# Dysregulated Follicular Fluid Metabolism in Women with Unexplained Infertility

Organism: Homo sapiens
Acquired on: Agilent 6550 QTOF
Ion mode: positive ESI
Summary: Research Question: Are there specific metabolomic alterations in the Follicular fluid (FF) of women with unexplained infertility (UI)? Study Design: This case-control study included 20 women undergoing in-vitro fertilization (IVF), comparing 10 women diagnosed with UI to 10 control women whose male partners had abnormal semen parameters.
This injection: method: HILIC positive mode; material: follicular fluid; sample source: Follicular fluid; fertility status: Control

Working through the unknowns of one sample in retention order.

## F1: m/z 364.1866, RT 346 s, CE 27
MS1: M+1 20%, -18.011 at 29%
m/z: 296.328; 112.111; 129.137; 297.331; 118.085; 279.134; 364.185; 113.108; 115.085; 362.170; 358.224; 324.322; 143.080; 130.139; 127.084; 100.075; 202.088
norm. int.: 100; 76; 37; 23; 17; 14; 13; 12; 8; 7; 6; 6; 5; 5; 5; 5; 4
Small ions: 143.080 C6H11N2O2+, 129.137 C7H17N2+, 118.085 C5H12NO2+, 115.085 C5H11N2O+, 112.111 C7H14N+.

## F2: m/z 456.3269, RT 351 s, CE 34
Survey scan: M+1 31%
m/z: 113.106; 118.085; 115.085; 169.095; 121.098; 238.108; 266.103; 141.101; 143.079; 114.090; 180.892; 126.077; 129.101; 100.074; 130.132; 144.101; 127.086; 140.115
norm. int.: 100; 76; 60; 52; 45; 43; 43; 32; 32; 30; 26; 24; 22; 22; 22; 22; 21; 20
Small ions: 144.101 C7H14NO2+, 143.079 C6H11N2O2+, 130.132 C6H16N3+, 127.086 C6H11N2O+, 118.085 C5H12NO2+, 115.085 C5H11N2O+, 113.106 C6H13N2+.

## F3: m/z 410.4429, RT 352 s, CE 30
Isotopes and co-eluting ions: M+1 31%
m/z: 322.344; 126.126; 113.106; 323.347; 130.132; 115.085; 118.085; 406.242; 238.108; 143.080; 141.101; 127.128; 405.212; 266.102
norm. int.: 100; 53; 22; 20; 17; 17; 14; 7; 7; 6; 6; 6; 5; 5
Small ions: 143.080 C6H11N2O2+, 130.132 C6H16N3+, 126.126 C8H16N+, 118.085 C5H12NO2+, 115.085 C5H11N2O+, 113.106 C6H13N2+.

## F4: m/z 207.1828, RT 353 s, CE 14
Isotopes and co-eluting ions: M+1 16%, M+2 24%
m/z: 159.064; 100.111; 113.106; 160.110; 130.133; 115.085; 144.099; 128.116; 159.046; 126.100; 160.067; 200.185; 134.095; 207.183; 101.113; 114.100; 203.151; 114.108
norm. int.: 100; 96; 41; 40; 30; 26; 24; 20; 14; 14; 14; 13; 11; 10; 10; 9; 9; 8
Small ions: 134.095 C9H12N+, 113.106 C6H13N2+, 100.111 C6H14N+.

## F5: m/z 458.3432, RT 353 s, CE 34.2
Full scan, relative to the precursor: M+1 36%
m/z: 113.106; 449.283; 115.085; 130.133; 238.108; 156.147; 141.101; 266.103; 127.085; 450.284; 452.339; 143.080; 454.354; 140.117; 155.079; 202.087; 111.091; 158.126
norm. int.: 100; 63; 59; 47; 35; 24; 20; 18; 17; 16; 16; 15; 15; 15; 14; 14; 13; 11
Small ions: 156.147 C8H18N3+, 143.080 C6H11N2O2+, 140.117 C7H14N3+, 130.133 C6H16N3+, 115.085 C5H11N2O+, 113.106 C6H13N2+, 111.091 C6H11N2+.

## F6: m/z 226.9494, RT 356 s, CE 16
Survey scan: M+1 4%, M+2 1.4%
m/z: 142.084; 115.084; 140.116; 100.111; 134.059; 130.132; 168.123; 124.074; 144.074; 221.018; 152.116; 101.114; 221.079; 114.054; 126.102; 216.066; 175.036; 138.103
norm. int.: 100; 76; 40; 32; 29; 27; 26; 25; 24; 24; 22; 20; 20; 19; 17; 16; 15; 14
No annotation.

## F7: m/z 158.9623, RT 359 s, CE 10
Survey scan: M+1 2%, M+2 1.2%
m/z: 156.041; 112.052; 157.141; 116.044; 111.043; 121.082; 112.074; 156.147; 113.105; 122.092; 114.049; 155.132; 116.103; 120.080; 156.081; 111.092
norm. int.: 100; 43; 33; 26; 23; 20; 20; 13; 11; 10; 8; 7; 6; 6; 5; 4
Unknown.

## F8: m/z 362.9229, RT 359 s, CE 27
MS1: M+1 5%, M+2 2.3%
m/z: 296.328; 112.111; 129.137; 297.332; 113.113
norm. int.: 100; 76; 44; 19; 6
Small ions: 129.137 C7H17N2+, 112.111 C7H14N+.
